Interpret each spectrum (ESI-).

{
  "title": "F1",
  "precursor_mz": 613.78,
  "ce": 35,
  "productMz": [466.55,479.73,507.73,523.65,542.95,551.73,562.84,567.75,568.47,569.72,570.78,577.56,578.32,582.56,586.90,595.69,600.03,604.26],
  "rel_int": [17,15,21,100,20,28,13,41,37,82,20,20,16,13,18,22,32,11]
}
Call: Likely inorganic or metal-containing ion. Estimated probability 0.65. The spectrum may be mixed. Observed at 105.8 min.

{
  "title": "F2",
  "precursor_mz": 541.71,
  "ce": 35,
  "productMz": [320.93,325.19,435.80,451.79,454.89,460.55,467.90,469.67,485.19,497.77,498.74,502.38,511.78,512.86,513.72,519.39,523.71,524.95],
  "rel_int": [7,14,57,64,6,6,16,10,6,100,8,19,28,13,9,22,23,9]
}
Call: Likely inorganic or metal-containing ion. Estimated probability 0.65. Observed at 105.9 min.

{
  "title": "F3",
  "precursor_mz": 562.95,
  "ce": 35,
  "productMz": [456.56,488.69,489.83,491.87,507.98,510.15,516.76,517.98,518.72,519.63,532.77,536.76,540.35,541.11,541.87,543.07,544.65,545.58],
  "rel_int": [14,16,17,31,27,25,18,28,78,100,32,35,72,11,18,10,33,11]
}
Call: Likely inorganic or metal-containing ion. Estimated probability 0.65. Observed at 106.0 min.

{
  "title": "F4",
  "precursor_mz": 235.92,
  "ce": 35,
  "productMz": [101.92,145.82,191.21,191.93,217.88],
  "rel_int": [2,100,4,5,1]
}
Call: Likely inorganic or metal-containing ion. Estimated probability 0.65. Observed at 106.0 min.

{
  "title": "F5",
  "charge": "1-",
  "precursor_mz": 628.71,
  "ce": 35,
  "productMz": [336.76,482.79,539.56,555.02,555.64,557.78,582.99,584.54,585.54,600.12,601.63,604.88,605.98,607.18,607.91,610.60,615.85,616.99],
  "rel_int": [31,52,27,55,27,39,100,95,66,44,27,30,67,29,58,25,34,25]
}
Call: Likely inorganic or metal-containing ion. Estimated probability 0.65. Observed at 106.0 min.

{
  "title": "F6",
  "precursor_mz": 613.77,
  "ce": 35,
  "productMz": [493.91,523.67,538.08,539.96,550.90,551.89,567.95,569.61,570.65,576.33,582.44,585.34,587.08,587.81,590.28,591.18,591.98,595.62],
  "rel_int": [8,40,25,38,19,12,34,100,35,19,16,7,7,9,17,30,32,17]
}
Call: Likely inorganic or metal-containing ion. Estimated probability 0.65. The spectrum may be mixed. Observed at 106.1 min.

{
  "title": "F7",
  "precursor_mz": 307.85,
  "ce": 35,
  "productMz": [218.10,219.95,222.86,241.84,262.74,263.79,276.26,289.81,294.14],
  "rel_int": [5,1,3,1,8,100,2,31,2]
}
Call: Likely inorganic or metal-containing ion. Estimated probability 0.65. Observed at 106.1 min.

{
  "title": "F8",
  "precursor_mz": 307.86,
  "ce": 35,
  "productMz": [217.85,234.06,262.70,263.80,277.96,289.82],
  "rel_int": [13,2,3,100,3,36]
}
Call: Likely inorganic or metal-containing ion. Estimated probability 0.65. Observed at 106.3 min.

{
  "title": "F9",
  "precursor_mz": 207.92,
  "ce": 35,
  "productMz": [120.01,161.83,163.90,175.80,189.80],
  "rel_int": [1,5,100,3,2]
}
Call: Likely inorganic or metal-containing ion. Estimated probability 0.65. Observed at 106.4 min.

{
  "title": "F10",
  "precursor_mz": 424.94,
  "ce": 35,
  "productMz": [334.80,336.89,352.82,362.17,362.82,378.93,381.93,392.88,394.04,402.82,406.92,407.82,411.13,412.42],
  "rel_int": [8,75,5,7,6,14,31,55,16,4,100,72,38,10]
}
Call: Likely inorganic or metal-containing ion. Estimated probability 0.65. Observed at 106.4 min.

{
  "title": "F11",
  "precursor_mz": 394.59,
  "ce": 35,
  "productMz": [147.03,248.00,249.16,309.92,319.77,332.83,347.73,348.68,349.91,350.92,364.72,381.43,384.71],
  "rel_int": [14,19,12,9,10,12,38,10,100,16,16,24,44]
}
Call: Likely inorganic or metal-containing ion. Estimated probability 0.65. Observed at 106.4 min.

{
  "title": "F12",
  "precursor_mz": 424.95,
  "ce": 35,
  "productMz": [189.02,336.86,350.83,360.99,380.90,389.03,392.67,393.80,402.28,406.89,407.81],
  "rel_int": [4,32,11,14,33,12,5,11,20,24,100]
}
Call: Likely inorganic or metal-containing ion. Estimated probability 0.65. The spectrum may be mixed. Observed at 106.5 min.

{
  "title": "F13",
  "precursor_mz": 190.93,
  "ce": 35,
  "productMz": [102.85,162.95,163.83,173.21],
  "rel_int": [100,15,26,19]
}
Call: Likely inorganic or metal-containing ion. Estimated probability 0.65. Observed at 106.6 min.

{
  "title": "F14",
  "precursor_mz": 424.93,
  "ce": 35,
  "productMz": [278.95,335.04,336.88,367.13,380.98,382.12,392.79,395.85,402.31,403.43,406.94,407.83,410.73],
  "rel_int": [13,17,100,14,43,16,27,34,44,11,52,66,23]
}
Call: Likely inorganic or metal-containing ion. Estimated probability 0.65. The spectrum may be mixed. Observed at 106.6 min.

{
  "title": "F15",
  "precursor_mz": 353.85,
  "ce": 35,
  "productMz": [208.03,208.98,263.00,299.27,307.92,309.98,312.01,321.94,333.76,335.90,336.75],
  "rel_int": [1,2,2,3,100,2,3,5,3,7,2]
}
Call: Likely inorganic or metal-containing ion. Estimated probability 0.65. Observed at 106.7 min.

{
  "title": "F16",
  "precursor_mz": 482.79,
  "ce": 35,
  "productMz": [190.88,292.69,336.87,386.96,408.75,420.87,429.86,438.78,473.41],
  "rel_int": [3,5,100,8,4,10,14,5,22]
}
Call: Likely inorganic or metal-containing ion. Estimated probability 0.65. The spectrum may be mixed. Observed at 106.7 min.

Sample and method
Listed for the study as a whole: food metagenome, blank sample
Instrument: LTQ-FT (Thermo Fisher Scientific)
Sample: food: Liquid milk; organism: food metagenome
Dataset: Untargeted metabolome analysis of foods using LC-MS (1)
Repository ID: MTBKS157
